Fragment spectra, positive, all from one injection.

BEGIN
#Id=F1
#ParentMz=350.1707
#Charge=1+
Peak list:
70.066 = 1.000 = C4H8N+, 91.055 = 0.048 = C7H7+, 119.049 = 0.046 = C8H7O+, 136.076 = 0.412 = C8H10NO+,
187.108 = 0.978 = C8H15N2O3+, 233.128 = 0.139 = C13H17N2O2+, 261.123 = 0.121 = C14H17N2O3+ loss of C3H7NO2, 350.171 = 0.157 = precursor
END
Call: [M+H]+ of C17H23N3O5; a weak lead is Tyr-Pro-Ala, CC(NC(=O)C1CCCN1C(=O)C(N)Cc1ccc(O)cc1)C(=O)O or something close to it. Retention 6.8 min.
Candidates for C17H23N3O5 [M+H]+, with the chance of each: Tyr-Pro-Ala, CC(NC(=O)C1CCCN1C(=O)C(N)Cc1ccc(O)cc1)C(=O)O: 0.64 | none of these: 0.36

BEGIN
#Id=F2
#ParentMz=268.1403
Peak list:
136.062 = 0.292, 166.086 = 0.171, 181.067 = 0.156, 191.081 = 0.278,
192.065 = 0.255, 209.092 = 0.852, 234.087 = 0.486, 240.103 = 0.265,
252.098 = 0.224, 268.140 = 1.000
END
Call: Formula candidates: C11H18N5O3+ 0.69. The first would be C11H17N5O3 as [M+H]+. Under C11H18N5O3+: peaks explained: 209.092 C10H13N2O3+, 191.081 C10H11N2O2+, 166.086 C9H12NO2+, 136.062 C5H6N5+. Retention 6.8 min.

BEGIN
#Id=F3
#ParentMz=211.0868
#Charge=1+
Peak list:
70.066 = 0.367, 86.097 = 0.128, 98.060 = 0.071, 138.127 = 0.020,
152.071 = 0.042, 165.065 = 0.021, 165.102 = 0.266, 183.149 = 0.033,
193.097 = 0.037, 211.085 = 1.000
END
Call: Low-mass fragments fit 86.097 C5H12N+. Possible markers: 86.097 (leucine or isoleucine immonium). Retention 6.9 min.

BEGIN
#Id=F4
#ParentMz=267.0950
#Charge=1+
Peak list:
106.065 = 0.110 = C7H8N+, 136.062 = 0.250, 148.076 = 0.130 = C9H10NO+, 166.086 = 0.195 = C9H12NO2+,
191.081 = 0.332 = C10H11N2O2+ loss of H5NaO3, 192.065 = 0.309 = C10H10NO3+ loss of H6NNaO2, 209.092 = 1.000 = C10H13N2O3+ loss of H3NaO2, 234.087 = 0.606,
251.114 = 0.157, 252.098 = 0.264
END
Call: C10H16N2NaO5+; most likely C10H16N2O5 as [M+Na]+. No structure assigned. Class: Carboxylic acids and derivatives. This ion alone may not settle the call. Retention 6.9 min.

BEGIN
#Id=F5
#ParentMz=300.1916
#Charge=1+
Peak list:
70.066 = 0.862 = C4H8N+, 86.097 = 0.209 = C5H12N+, 183.149 = 0.107 = C10H19N2O+, 187.108 = 1.000 = C8H15N2O3+,
211.144 = 0.118 = C11H19N2O2+ loss of C3H7NO2, 300.192 = 0.202 = precursor
END
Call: C14H26N3O4+; most likely C14H25N3O4 as [M+H]+. No structure assigned. Class: Carboxylic acids and derivatives. Retention 7.0 min.
Candidates for C14H25N3O4 [M+H]+, with the chance of each: Ile-Pro-Ala, CCC(C)C(N)C(=O)N1CCCC1C(=O)NC(C)C(=O)O: 0.16 | Leu-Pro-Ala, CC(C)CC(N)C(=O)N1CCCC1C(=O)NC(C)C(=O)O: 0.11 | none of these: 0.73

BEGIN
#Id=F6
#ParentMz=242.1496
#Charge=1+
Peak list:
70.066 = 0.459 = C4H8N+, 84.045 = 0.706 = C4H6NO+, 84.081 = 0.368 = C5H10N+, 86.097 = 1.000 = C5H12N+,
102.055 = 0.409 = C4H8NO2+, 184.116 = 0.562, 193.139 = 0.315, 197.128 = 0.552 = C10H17N2O2+ loss of CH3NO,
201.143 = 0.303, 225.123 = 0.370 = C11H17N2O3+ loss of NH3
END
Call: Tentative composition C11H20N3O3+. Retention 7.0 min.

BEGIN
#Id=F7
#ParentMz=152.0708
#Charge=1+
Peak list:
82.066 = 0.191 = C5H8N+ loss of C3H2O2, 83.050 = 0.204 = C5H7O+ loss of C3H3NO, 96.045 = 0.049 = C5H6NO+ loss of C3H4O, 96.081 = 0.057 = C6H10N+ loss of C2O2,
106.066 = 0.098 = C7H8N+ loss of CH2O2, 107.049 = 0.057 = C7H7O+ loss of CH3NO, 110.060 = 0.436 = C6H8NO+ loss of C2H2O, 124.076 = 0.183 = C7H10NO+ loss of CO,
134.060 = 0.279 = C8H8NO+ loss of H2O, 152.070 = 1.000 = precursor
END
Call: The ion is C8H10NO2+. A better scan would help confirm this. Retention 7.1 min.

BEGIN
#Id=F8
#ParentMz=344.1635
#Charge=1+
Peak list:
70.066 = 1.000 = C4H8N+, 86.097 = 0.199 = C5H12N+, 104.053 = 0.091 = C4H10NS+, 116.071 = 0.153 = C5H10NO2+,
183.149 = 0.067 = C10H19N2O+, 211.144 = 0.078 = C11H19N2O2+, 213.123 = 0.105 = C10H17N2O3+, 231.097 = 0.731,
300.101 = 0.058 = C12H18N3O4S+ loss of C3H8
END
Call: [M+H]+ of C15H25N3O4S; a weak lead is Met-Pro-Pro, CSCCC(N)C(=O)N1CCCC1C(=O)N1CCCC1C(=O)O or something close to it. Class: Polypeptides. Retention 7.1 min.
Candidates for C15H25N3O4S [M+H]+, with the chance of each: Met-Pro-Pro, CSCCC(N)C(=O)N1CCCC1C(=O)N1CCCC1C(=O)O: 0.44 | none of these: 0.56

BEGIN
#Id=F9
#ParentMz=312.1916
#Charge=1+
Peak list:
70.066 = 0.586 = C4H8N+, 86.061 = 0.327 = C4H8NO+, 95.061 = 0.177 = C5H7N2+, 110.072 = 1.000 = C5H8N3+,
114.055 = 0.239 = C5H8NO2+, 136.062 = 0.160, 138.055 = 0.696 = C7H8NO2+, 156.077 = 0.196 = C6H10N3O2+,
268.202 = 0.362 = C14H26N3O2+ loss of CO2, 296.124 = 0.145
END
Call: C15H26N3O4+; most likely C15H25N3O4 as [M+H]+. No structure assigned. Retention 7.1 min.

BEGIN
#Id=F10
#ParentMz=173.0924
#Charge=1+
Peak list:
70.066 = 1.000 = C4H8N+, 84.081 = 0.243 = C5H10N+ loss of C2H3NO3, 86.097 = 0.183 = C5H12N+ loss of C2HNO3, 98.061 = 0.156 = C5H8NO+ loss of C2H5NO2,
100.076 = 0.156 = C5H10NO+ loss of C2H3NO2, 102.055 = 0.187 = C4H8NO2+ loss of C3H5NO, 116.071 = 0.472 = C5H10NO2+ loss of C2H3NO, 128.071 = 0.305 = C6H10NO2+ loss of CH3NO,
145.076 = 0.167, 173.093 = 0.214 = precursor
END
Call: C7H13N2O3+; most likely C7H12N2O3 as [M+H]+. No structure assigned. Class: Carboxylic acids and derivatives. Retention 7.2 min.
Candidates for C7H12N2O3 [M+H]+, with the chance of each: Glycyl-L-proline, NCC(=O)N1CCCC1C(=O)O: 0.17 | none of these: 0.83

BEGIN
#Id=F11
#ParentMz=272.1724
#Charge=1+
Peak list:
70.066 = 0.821 = C4H8N+, 72.081 = 1.000 = C4H10N+, 84.081 = 0.224 = C5H10N+, 86.097 = 0.627 = C5H12N+,
110.072 = 0.291 = C5H8N3+, 116.071 = 0.174 = C5H10NO2+, 120.081 = 0.193 = C8H10N+, 129.102 = 0.327 = C6H13N2O+,
157.097 = 0.120 = C7H13N2O2+, 175.119 = 0.345 = C6H15N4O2+ loss of C5H7NO
END
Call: Tentative composition C11H22N5O3+. Retention 7.2 min.

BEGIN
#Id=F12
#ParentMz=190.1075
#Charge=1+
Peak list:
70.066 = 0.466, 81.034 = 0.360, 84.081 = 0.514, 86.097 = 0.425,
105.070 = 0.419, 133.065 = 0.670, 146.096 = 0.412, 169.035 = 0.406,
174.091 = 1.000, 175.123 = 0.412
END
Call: Tentative composition C8H16NO4+. This spectrum alone may not be enough to confirm it. Much of the strong signal is not assigned to this ion. Retention 7.3 min.

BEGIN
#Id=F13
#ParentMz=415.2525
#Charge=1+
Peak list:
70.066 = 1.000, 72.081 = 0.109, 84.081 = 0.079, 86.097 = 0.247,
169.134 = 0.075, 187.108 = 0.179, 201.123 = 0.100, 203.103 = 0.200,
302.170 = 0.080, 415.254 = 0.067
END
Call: Low-mass fragments fit 169.134 C9H17N2O+, 86.097 C5H12N+, 84.081 C5H10N+. Possible markers: 86.097 (leucine or isoleucine immonium). Retention 7.4 min.

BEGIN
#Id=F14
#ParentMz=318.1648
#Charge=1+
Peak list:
70.066 = 0.856 = C4H8N+, 72.081 = 0.962 = C4H10N+, 86.097 = 0.840 = C5H12N+, 98.060 = 0.547 = C5H8NO+,
118.086 = 0.517 = C5H12NO2+, 129.102 = 1.000 = C6H13N2O+, 138.055 = 0.362 = C7H8NO2+, 144.065 = 0.374 = C6H10NO3+,
175.107 = 0.667 = C7H15N2O3+, 318.164 = 0.333 = precursor
END
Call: Tentative composition C13H24N3O6+. A better scan would help confirm this. Retention 7.4 min.
Candidates for C13H23N3O6 [M+H]+, with the chance of each: Gly-Glu-Leu, CC(C)CC(NC(=O)C(CCC(=O)O)NC(=O)CN)C(=O)O: 0.12 | Asp-Ala-Ile, CCC(C)C(NC(=O)C(C)NC(=O)C(N)CC(=O)O)C(=O)O: 0.05 | Gly-Glu-Ile, CCC(C)C(NC(=O)C(CCC(=O)O)NC(=O)CN)C(=O)O: 0.04 | Ala-Asp-Ile, CCC(C)C(NC(=O)C(CC(=O)O)NC(=O)C(C)N)C(=O)O: 0.03 | none of these: 0.76

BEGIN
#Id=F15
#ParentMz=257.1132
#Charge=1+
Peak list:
70.066 = 0.854 = C4H8N+, 72.081 = 0.401 = C4H10N+, 84.081 = 0.450 = C5H10N+, 86.097 = 0.759 = C5H12N+,
88.040 = 0.239 = C3H6NO2+, 116.071 = 0.229 = C5H10NO2+, 120.081 = 0.359 = C8H10N+, 130.065 = 0.265 = C9H8N+,
144.081 = 1.000 = C10H10N+, 170.060 = 0.299
END
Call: Tentative composition C11H17N2O5+. Retention 7.5 min.

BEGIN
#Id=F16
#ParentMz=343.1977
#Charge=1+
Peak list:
70.066 = 1.000 = C4H8N+, 71.069 = 0.128, 86.097 = 0.167 = C5H12N+, 116.071 = 0.173 = C5H10NO2+,
153.102 = 0.258 = C8H13N2O+, 201.106 = 0.200, 229.100 = 0.141, 230.158 = 0.151,
268.137 = 0.147, 310.147 = 0.232
END
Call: C15H27N4O5+; most likely C15H26N4O5 as [M+H]+. No structure assigned. A better scan would help confirm this. Retention 7.5 min.

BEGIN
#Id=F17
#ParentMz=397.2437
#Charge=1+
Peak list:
70.066 = 0.899 = C4H8N+, 71.069 = 0.149, 86.097 = 0.199 = C5H12N+, 110.072 = 1.000 = C5H8N3+,
147.059 = 0.200, 152.082 = 0.223 = C7H10N3O+, 180.077 = 0.195 = C8H10N3O2+, 187.108 = 0.166 = C8H15N2O3+,
213.123 = 0.168 = C10H17N2O3+, 268.078 = 0.164
END
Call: Tentative composition C19H33N4O5+. A better scan would help confirm this. Retention 7.5 min.

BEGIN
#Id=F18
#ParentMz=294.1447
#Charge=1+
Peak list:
84.081 = 0.044 = C5H10N+, 86.097 = 0.991 = C5H12N+, 91.055 = 0.115 = C7H7+, 119.049 = 0.123 = C8H7O+,
120.081 = 0.087 = C8H10N+, 121.084 = 0.062, 136.076 = 1.000 = C8H10NO+, 165.055 = 0.046 = C9H9O3+,
167.090 = 0.053, 182.081 = 0.100 = C9H12NO3+
END
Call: [M+H]+ of C14H19N3O4; a weak lead is Ala-Gly-Phe, CC(N)C(=O)NCC(=O)NC(Cc1ccccc1)C(=O)O or something close to it. Retention 7.5 min.
Candidates for C14H19N3O4 [M+H]+, with the chance of each: Ala-Gly-Phe, CC(N)C(=O)NCC(=O)NC(Cc1ccccc1)C(=O)O: 0.36 | none of these: 0.64

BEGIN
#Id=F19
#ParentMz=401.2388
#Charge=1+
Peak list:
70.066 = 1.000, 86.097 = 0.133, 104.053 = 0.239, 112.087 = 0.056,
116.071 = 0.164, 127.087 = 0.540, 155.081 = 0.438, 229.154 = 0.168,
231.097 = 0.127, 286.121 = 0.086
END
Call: Low-mass fragments fit 155.081 C7H11N2O2+, 127.087 C6H11N2O+, 116.071 C5H10NO2+, 112.087 C5H10N3+, 86.097 C5H12N+. Retention 7.6 min.

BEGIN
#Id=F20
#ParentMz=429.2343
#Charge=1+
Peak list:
70.066 = 1.000 = C4H8N+, 71.069 = 0.205, 72.081 = 0.206 = C4H10N+, 84.081 = 0.147 = C5H10N+,
86.097 = 0.377 = C5H12N+, 215.139 = 0.121 = C10H19N2O3+, 216.143 = 0.101, 229.155 = 0.322 = C11H21N2O3+,
230.158 = 0.348, 300.050 = 0.127
END
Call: C19H33N4O7+; most likely C19H32N4O7 as [M+H]+. No structure assigned. A better scan would help confirm this. Retention 7.6 min.

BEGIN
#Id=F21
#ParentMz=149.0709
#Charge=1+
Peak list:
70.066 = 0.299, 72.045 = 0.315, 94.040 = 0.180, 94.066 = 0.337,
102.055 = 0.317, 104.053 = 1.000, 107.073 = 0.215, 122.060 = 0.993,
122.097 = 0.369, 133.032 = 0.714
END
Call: Tentative composition C8H9N2O+. Retention 7.7 min.

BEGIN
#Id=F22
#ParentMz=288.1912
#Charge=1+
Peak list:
70.066 = 0.201 = C4H8N+, 72.081 = 0.241 = C4H10N+, 81.070 = 0.183 = C6H9+, 86.097 = 1.000 = C5H12N+,
87.100 = 0.485, 102.092 = 0.251 = C5H12NO+, 123.117 = 0.231 = C9H15+, 129.102 = 0.216 = C6H13N2O+,
145.050 = 0.179 = C6H9O4+, 202.107 = 0.285 = C9H16NO4+ loss of C4H10N2
END
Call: Tentative composition C13H26N3O4+. A better scan would help confirm this. Retention 7.7 min.

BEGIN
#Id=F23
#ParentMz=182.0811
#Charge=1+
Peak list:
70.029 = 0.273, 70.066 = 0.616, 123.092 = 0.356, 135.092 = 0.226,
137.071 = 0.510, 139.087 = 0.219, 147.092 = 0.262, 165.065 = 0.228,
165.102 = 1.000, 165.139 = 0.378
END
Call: C9H12NO3+; most likely C9H11NO3 as [M+H]+. No structure assigned. Much of the strong signal is not assigned to this ion. Retention 7.7 min.

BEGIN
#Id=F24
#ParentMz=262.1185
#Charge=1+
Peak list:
85.040 = 0.139 = C3H5N2O+, 130.065 = 0.203 = C9H8N+, 132.081 = 0.358 = C9H10N+, 146.060 = 0.391 = C9H8NO+,
159.092 = 0.128 = C10H11N2+, 188.071 = 1.000 = C11H10NO2+ loss of C2H6N2O, 205.097 = 0.285 = C11H13N2O2+ loss of C2H3NO, 216.113 = 0.221 = C12H14N3O+ loss of CH2O2,
244.108 = 0.105 = C13H14N3O2+ loss of H2O, 262.118 = 0.143 = precursor
END
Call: [M+H]+ of C13H15N3O3; a weak lead is Glycyl-tryptophan, NCC(=O)NC(Cc1c[nH]c2ccccc12)C(=O)O or something close to it. Class: Carboxylic acids and derivatives. Retention 7.7 min.
Candidates for C13H15N3O3 [M+H]+, with the chance of each: Glycyl-tryptophan, NCC(=O)NC(Cc1c[nH]c2ccccc12)C(=O)O: 0.68 | none of these: 0.32

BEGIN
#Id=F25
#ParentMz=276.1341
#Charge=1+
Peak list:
99.056 = 0.080 = C4H7N2O+, 130.065 = 0.053 = C9H8N+, 132.081 = 0.061 = C9H10N+, 144.081 = 0.054 = C10H10N+,
146.060 = 0.336 = C9H8NO+, 159.092 = 0.067 = C10H11N2+, 188.071 = 1.000 = C11H10NO2+ loss of C3H8N2O, 205.097 = 0.489 = C11H13N2O2+ loss of C3H5NO,
230.129 = 0.045 = C13H16N3O+ loss of CH2O2, 276.134 = 0.117 = precursor
END
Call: [M+H]+ of C14H17N3O3; a weak lead is Alanyl-tryptophan, CC(N)C(=O)NC(Cc1c[nH]c2ccccc12)C(=O)O or something close to it. Class: Carboxylic acids and derivatives. Retention 7.7 min.
Candidates for C14H17N3O3 [M+H]+, with the chance of each: Alanyl-tryptophan, CC(N)C(=O)NC(Cc1c[nH]c2ccccc12)C(=O)O: 0.70 | none of these: 0.30

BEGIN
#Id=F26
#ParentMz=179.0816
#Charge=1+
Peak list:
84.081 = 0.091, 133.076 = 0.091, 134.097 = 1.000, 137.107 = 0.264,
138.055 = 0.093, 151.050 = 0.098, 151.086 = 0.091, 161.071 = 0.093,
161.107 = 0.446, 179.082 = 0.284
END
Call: Tentative composition C9H11N2O2+. Much of the strong signal is not assigned to this ion. Retention 7.7 min.

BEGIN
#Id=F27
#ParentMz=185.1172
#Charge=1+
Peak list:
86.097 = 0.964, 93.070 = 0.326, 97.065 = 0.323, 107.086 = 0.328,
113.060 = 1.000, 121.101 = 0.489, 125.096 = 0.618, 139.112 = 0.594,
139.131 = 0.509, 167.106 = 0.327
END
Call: Neutral losses: H2O to 167.106, CH2O2 to 139.112, C2H4O2 to 125.096, CH2O2 + H2O to 121.101. Low-mass fragments fit 139.112 C9H15O+, 125.096 C8H13O+, 121.101 C9H13+, 113.060 C6H9O2+, 107.086 C8H11+, 97.065 C6H9O+, 93.070 C7H9+. Retention 7.8 min.

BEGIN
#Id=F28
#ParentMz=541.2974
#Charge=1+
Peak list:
70.066 = 1.000 = C4H8N+, 72.081 = 0.150 = C4H10N+, 84.081 = 0.177 = C5H10N+, 86.097 = 0.189 = C5H12N+,
127.087 = 0.198 = C6H11N2O+, 155.082 = 0.179 = C7H11N2O2+, 173.092 = 0.180 = C7H13N2O3+, 230.114 = 0.286 = C9H16N3O4+,
238.119 = 0.161 = C11H16N3O3+, 256.129 = 0.128 = C11H18N3O4+
END
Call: Tentative composition C24H41N6O8+. Retention 7.8 min.

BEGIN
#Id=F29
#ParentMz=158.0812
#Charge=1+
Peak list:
72.081 = 0.154 = C4H10N+ loss of C3H2O3, 84.045 = 0.357 = C4H6NO+ loss of C3H6O2, 88.040 = 0.642 = C3H6NO2+ loss of C4H6O, 98.060 = 0.240 = C5H8NO+ loss of C2H4O2,
98.097 = 0.125, 99.081 = 0.147 = C6H11O+ loss of CHNO2, 112.076 = 1.000 = C6H10NO+ loss of CH2O2, 130.065 = 0.193,
140.107 = 0.944, 158.081 = 0.915 = precursor
END
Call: C7H12NO3+; most likely C7H11NO3 as [M+H]+. No structure assigned. Retention 7.8 min.

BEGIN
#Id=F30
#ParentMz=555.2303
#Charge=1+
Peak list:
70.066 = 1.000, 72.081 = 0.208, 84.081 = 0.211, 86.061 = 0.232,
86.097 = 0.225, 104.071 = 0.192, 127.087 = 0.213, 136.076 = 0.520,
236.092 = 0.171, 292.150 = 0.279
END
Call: Low-mass fragments fit 136.076 C8H10NO+, 127.087 C6H11N2O+, 104.071 C4H10NO2+, 86.097 C5H12N+, 86.061 C4H8NO+, 84.081 C5H10N+. Possible markers: 136.076 (tyrosine immonium), 86.097 (leucine or isoleucine immonium), 84.081 (lysine or pipecolate immonium). Retention 7.8 min.

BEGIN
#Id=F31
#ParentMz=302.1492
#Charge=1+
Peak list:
70.066 = 1.000 = C4H8N+, 71.069 = 0.252, 72.081 = 0.085 = C4H10N+, 84.081 = 0.124 = C5H10N+,
86.097 = 0.129 = C5H12N+, 110.072 = 0.083 = C5H8N3+, 120.081 = 0.147 = C8H10N+, 123.117 = 0.073 = C9H15+,
195.092 = 0.132 = C13H11N2+, 285.123 = 0.113 = C16H17N2O3+ loss of NH3
END
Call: Tentative composition C16H20N3O3+. This ion alone may not settle the call. Retention 7.8 min.

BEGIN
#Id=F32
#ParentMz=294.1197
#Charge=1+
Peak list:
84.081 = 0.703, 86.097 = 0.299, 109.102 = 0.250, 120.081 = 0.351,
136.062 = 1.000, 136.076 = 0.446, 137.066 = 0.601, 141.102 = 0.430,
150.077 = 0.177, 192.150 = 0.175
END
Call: Low-mass fragments fit 150.077 C6H8N5+, 141.102 C7H13N2O+, 136.062 C5H6N5+, 120.081 C8H10N+, 109.102 C8H13+, 86.097 C5H12N+, 84.081 C5H10N+. Possible markers: 136.062 (protonated adenine), 120.081 (phenylalanine immonium), 86.097 (leucine or isoleucine immonium). Retention 7.8 min.

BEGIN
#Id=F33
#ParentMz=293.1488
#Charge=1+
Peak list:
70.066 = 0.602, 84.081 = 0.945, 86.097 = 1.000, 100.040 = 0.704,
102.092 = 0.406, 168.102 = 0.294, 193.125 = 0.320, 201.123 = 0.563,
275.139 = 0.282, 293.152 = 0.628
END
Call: Neutral losses: H2O to 275.139. Formula candidates: C15H21N2O4+ 0.85. The first would be C15H20N2O4 as [M+H]+. Under C15H21N2O4+: fragments: 275.139 C15H19N2O3+, 201.123 C9H17N2O3+, 168.102 C9H14NO2+, 102.092 C5H12NO+, 100.040 C4H6NO2+, 86.097 C5H12N+, 84.081 C5H10N+, 70.066 C4H8N+. Retention 7.8 min.

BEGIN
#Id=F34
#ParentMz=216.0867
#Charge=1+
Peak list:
70.066 = 0.634 = C4H8N+, 71.069 = 0.071, 72.081 = 1.000 = C4H10N+, 83.050 = 0.571 = C5H7O+,
103.055 = 0.099 = C8H7+, 116.071 = 0.154 = C5H10NO2+, 118.087 = 0.080 = C5H12NO2+ loss of C4H2O3, 143.034 = 0.205 = C6H7O4+ loss of C3H7NO,
199.079 = 0.374, 199.096 = 0.271
END
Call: Tentative composition C9H14NO5+. Retention 7.8 min.
Candidates for C9H13NO5 [M+H]+, with the chance of each: Succinyl-L-proline, O=C(O)CCC(=O)N1CCCC1C(=O)O: 0.07 | CC(C)C1NC(=O)COC(=O)COC1=O (in silico): 0.04 | none of these: 0.89

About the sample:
Organism or sample type: Streptomyces clavuligerus
Study design: Streptomyces clavuligerus wild type and strains overexpressing frr, rpsL or rpsL variants (K88E, L90K, R94G) were grown on solid media and extracted with methanol or ethyl acetate. Untargeted LC-MS/MS and molecular networking were used to find specialized metabolites, including ones from silent gene clusters.
Strain: ATCC 27064
Title: Streptomyces clavuligerus Lab
